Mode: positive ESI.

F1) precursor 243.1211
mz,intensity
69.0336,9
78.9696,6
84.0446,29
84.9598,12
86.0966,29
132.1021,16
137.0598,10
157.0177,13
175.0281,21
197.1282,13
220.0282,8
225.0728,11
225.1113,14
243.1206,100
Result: Precursor loses H2O to 225.1113. Small ions: 137.0598 C8H9O2+, 132.1021 C6H14NO2+, 86.0966 C5H12N+, 84.0446 C4H6NO+, 69.0336 C4H5O+. Commonly read as 86.0966 (leucine or isoleucine immonium), 84.0446 (glutamate or glutamine fragment), though other structures fit. No formula scored well. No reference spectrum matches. Retention 0.6 min.

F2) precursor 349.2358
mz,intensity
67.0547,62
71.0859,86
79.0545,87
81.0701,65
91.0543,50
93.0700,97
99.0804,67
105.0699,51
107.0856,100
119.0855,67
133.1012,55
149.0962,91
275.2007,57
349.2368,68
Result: Tentatively the lipid MG 18:4;O (C21H34O5, [M+H-H2O]+). Estimated probability 0.56. Retention 4.9 min.
Fragment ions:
- 67.0547: C5H7+
- 71.0859: C5H11+
- 79.0545: C6H7+
- 81.0701: C6H9+
- 91.0543: C7H7+
- 93.0700: C7H9+
- 99.0804: C6H11O+
- 105.0699: C8H9+
- 107.0856: C8H11+
- 119.0855: C9H11+
- 133.1012: C10H13+
- 149.0962: C10H13O+
- 275.2007: C18H27O2+ (C3H6O2 lost)
- 349.2368: precursor

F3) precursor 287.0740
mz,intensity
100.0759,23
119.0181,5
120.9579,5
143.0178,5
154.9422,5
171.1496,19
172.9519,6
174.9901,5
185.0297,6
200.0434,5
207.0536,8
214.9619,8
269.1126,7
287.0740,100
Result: Tentative composition C10H16NaO8+. Another ion of the same compound would help confirm this. Retention 0.4 min.

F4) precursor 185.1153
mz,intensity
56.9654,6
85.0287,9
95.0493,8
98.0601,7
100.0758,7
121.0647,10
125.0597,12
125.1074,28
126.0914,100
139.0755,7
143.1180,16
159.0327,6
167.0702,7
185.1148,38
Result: Small ions: 143.1180 C7H15N2O+, 139.0755 C8H11O2+, 126.0914 C7H12NO+, 125.1074 C7H13N2+, 125.0597 C7H9O2+. No formula scored well. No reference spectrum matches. Retention 0.6 min.

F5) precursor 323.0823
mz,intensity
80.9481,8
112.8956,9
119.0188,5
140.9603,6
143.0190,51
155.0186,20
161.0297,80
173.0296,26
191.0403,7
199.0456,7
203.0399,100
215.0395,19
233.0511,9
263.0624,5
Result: Precursor loses C6H10O5 to 161.0297, C6H12O6 to 143.0190. No formula scored well. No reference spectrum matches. Retention 0.3 min.

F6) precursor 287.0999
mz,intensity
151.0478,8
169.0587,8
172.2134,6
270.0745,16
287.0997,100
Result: [M+Na]+ of C13H16N2O4; a weak lead is Phenylacetylglutamine, NC(=O)CCC(NC(=O)Cc1ccccc1)C(=O)O or something close to it. Class: Carboxylic acids and derivatives. Estimated probability 0.52. Retention 1.6 min.
Fragment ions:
- 151.0478: C5H8N2NaO2+ (C8H8O2 lost)
- 169.0587: C5H10N2NaO3+ (C8H6O lost)
- 270.0745: C13H13NNaO4+ (NH3 lost)
- 287.0997: precursor
Candidates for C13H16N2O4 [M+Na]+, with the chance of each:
- Phenylacetylglutamine, NC(=O)CCC(NC(=O)Cc1ccccc1)C(=O)O 41%
- none of these 59%

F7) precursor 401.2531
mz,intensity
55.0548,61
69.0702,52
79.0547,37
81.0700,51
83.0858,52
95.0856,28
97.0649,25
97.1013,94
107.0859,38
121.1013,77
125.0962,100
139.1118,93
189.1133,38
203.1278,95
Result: C21H37O7+; most likely C21H36O7 as [M+H]+. No structure assigned. A better scan would help confirm this. Estimated probability 0.72. Retention 4.1 min.
Fragment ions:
- 55.0548: C4H7+
- 69.0702: C5H9+
- 79.0547: C6H7+
- 81.0700: C6H9+
- 83.0858: C6H11+
- 95.0856: C7H11+
- 97.0649: C6H9O+
- 97.1013: C7H13+
- 107.0859: C8H11+
- 121.1013: C9H13+
- 125.0962: C8H13O+
- 139.1118: C9H15O+
- 203.1278: C10H19O4+ (C11H18O3 lost)

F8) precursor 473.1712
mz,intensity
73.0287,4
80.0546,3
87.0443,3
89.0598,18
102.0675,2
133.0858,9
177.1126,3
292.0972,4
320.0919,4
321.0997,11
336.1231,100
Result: Tentative composition C27H25N2O6+. Estimated probability 0.88. Retention 3.4 min.
Fragment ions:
- 73.0287: C3H5O2+
- 320.0919: C19H14NO4+ (C8H11NO2 lost)
- 321.0997: C19H15NO4+•
- 336.1231: C20H18NO4+ (C7H7NO2 lost)

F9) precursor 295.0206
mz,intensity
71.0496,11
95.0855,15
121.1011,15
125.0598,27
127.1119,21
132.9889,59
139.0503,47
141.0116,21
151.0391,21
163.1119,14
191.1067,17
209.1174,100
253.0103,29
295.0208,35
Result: The ion is C12H11N2O3S2+. Another ion of the same compound would help confirm this. Retention 2.7 min.

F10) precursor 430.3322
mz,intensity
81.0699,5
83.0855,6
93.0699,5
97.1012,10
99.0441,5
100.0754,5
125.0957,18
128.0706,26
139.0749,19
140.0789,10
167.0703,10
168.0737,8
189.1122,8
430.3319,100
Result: Tentative composition C27H44NO3+. Estimated probability 0.69. Retention 3.5 min.
Fragment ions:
- 81.0699: C6H9+
- 83.0855: C6H11+
- 93.0699: C7H9+
- 97.1012: C7H13+
- 99.0441: C5H7O2+
- 100.0754: C5H10NO+
- 125.0957: C8H13O+
- 128.0706: C6H10NO2+
- 139.0749: C8H11O2+
- 167.0703: C9H11O3+
- 430.3319: precursor

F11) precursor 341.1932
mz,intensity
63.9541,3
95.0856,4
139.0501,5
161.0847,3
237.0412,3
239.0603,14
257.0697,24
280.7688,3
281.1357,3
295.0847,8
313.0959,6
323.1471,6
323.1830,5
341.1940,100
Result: Precursor loses H2O to 323.1830. Small ions: 139.0501 C6H7N2O2+, 95.0856 C7H11+. No formula scored well. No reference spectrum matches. Retention 2.2 min.

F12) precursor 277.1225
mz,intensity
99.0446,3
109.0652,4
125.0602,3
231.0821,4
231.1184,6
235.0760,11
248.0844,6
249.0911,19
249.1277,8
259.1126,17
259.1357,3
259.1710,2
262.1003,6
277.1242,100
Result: Precursor loses H2O to 259.1126, CO to 249.1277, C2H4 to 249.0911, C3H6 to 235.0760. Ranked ion formulas (unconfirmed): C19H17O2+ 0.96. Under C19H17O2+: main product ions: 259.1126 C19H15O+, 249.1277 C18H17O+, 249.0911 C17H13O2+, 235.0760 C16H11O2+, 125.0602 C7H9O2+, 109.0652 C7H9O+, 99.0446 C5H7O2+. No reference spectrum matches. Retention 2.6 min.

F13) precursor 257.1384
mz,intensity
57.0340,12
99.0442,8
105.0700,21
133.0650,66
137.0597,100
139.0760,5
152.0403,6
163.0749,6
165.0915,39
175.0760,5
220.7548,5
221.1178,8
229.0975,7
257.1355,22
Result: Tentatively 2-[4-(3-Hydroxypropyl)-2-methoxyphenoxy]-1,3-propanediol, COc1cc(CCCO)ccc1OC(CO)CO (C13H20O5, [M+H]+). Class: Phenol ethers. Estimated probability 0.64. Retention 2.3 min.
Fragment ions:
- 57.0340: C3H5O+
- 99.0442: C5H7O2+ (C8H14O3 lost)
- 105.0700: C8H9+ (C5H12O5 lost)
- 133.0650: C9H9O+ (C4H12O4 lost)
- 137.0597: C8H9O2+ (C5H12O3 lost)
- 139.0760: C8H11O2+ (C5H10O3 lost)
- 163.0749: C10H11O2+ (C3H10O3 lost)
- 165.0915: C10H13O2+ (C3H8O3 lost)
- 175.0760: C11H11O2+ (C2H10O3 lost)
- 221.1178: C13H17O3+ (2 H2O lost)
- 257.1355: precursor
Candidates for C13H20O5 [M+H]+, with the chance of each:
- 2-[4-(3-Hydroxypropyl)-2-methoxyphenoxy]-1,3-propanediol, COc1cc(CCCO)ccc1OC(CO)CO 64%
- none of these 36%

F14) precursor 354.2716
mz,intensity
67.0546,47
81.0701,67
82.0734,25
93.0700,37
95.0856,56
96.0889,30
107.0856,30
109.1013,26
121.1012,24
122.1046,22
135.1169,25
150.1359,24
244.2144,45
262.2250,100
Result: The ion is C21H37O4+. Class: Fatty Acyls. The selected precursor is its M+1 isotope peak. Estimated probability 0.91. Retention 5.0 min.

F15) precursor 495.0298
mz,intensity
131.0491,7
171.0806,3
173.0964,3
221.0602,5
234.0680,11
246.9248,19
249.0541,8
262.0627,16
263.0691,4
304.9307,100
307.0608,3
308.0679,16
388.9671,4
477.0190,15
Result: Precursor loses H2O to 477.0190. Ranked ion formulas (unconfirmed): C18H20KN2O8S2+ 0.09. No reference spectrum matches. Retention 4.5 min.

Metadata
Species: Homo sapiens
Instrument: Q Exactive
Study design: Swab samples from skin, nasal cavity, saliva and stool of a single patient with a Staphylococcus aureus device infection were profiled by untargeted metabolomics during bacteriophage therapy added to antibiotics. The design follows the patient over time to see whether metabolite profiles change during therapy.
Treatment: bacteriophage therapy with antibiotics
Extract: ethanol-water (9:1)
Method: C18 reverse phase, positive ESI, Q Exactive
Time: day 13
Clinical group: Staphylococcus aureus device infection
Material: feces swab
Title: Bacteriophage
